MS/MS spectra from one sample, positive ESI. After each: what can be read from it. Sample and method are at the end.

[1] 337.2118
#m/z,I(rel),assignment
179.0269,999,
138.0005,672,
238.2171,574,C15H28NO+ (loss of C3HNO3)
95.0854,558,C7H11+
109.1008,517,C8H13+
123.1167,460,C9H15+
121.1009,457,C9H13+
279.1046,454,
100.1120,333,C6H14N+
97.1013,271,C7H13+
161.1323,253,C12H17+
137.1334,247,C10H17+
319.2566,233,
135.1151,222,
133.1018,218,C10H13+
106.9131,207,
140.1429,207,C9H18N+
299.0927,197,
224.7948,178,
133.9830,166,
328.7763,161,
206.9171,160,
296.2458,154,
276.0165,145,
Annotation: Best ion formula, uncertain: C18H29N2O4+. A better scan would help confirm this. Confidence 0.72. Retention 5123 s.

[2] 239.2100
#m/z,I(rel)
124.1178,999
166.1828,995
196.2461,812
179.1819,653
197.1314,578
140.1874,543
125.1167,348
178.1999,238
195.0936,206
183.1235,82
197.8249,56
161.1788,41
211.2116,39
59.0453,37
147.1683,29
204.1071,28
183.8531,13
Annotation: Ion formula C14H27N2O+; adduct and structure open. A better scan would help confirm this. Much of the strong signal is not assigned to this ion. Retention 5133 s.

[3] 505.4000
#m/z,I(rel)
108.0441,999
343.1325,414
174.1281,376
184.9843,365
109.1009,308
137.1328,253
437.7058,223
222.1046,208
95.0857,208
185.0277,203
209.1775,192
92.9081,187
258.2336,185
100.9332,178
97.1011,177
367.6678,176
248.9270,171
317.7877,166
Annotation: Low-mass fragments fit 174.1281 C12H16N+, 137.1328 C10H17+, 109.1009 C8H13+, 97.1011 C7H13+, 95.0857 C7H11+. Retention 5126 s.

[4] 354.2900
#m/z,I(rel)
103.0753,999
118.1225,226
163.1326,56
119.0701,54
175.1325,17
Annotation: Low-mass fragments fit 119.0701 C5H11O3+, 118.1225 C6H16NO+. Retention 5139 s.

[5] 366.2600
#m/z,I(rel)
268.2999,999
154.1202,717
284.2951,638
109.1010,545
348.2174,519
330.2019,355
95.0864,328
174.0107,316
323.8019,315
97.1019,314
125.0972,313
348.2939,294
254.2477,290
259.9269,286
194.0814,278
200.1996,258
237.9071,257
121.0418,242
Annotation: Low-mass fragments fit 109.1010 C8H13+, 97.1019 C7H13+, 95.0864 C7H11+. Retention 5141 s.

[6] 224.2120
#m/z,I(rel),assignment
164.1432,999,C11H18N+ (loss of C2H8N2)
167.1540,446,C10H19N2+ (loss of C3H7N)
182.1537,352,
125.1071,164,C7H13N2+ (loss of C6H13N)
98.0963,116,C6H12N+
181.1693,109,C11H21N2+ (loss of C2H5N)
164.1070,108,
207.1852,96,C13H23N2+ (loss of NH3)
124.1119,89,C8H14N+
100.1121,88,C6H14N+
138.1275,87,C9H16N+ (loss of C4H10N2)
152.1430,82,C10H18N+ (loss of C3H8N2)
153.1384,68,C9H17N2+ (loss of C4H9N)
182.1166,62,
110.0963,61,C7H12N+
112.1120,60,C7H14N+
165.1385,54,C10H17N2+ (loss of C3H9N)
127.1225,40,
141.1378,40,
206.1162,35,
111.0805,32,
167.1170,30,
122.0965,26,
166.1584,26,
182.0821,25,
155.1543,25,
183.9199,20,
128.1052,18,
106.9080,18,
187.1420,15,
106.8657,15,
Annotation: Likely formula C13H25N3 ([M+H]+, ion C13H26N3+). Confidence 0.87. Retention 5138 s.
Ranked candidates for C13H25N3 [M+H]+: CC(C)C1N2CC3(C)CN1CC(C)(C2)C3N: 0.11 | other: 0.89

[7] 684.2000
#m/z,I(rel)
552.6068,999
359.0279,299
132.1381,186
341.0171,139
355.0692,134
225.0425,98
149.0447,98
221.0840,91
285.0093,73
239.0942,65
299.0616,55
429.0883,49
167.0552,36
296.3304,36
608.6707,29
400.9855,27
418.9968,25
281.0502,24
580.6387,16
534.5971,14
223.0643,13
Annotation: Likely siloxane background ion. Confidence 0.95. Retention 5148 s.

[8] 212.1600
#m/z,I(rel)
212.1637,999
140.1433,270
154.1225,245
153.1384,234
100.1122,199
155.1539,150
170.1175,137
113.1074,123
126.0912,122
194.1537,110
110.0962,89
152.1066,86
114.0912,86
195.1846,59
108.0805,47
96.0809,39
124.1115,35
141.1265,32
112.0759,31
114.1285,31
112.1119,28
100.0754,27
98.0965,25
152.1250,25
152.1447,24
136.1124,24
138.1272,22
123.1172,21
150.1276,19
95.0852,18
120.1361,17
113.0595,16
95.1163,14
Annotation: No annotation. Retention 5136 s.

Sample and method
Organism or sample type: Homo sapiens
MS platform: LTQ Orbitrap Velos
Preparation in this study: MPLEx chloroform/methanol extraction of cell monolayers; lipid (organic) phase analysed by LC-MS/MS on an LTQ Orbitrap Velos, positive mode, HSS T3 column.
Treatment: icMERS-CoV infection
Time: 0 h
Material: primary human airway epithelial cells
Method: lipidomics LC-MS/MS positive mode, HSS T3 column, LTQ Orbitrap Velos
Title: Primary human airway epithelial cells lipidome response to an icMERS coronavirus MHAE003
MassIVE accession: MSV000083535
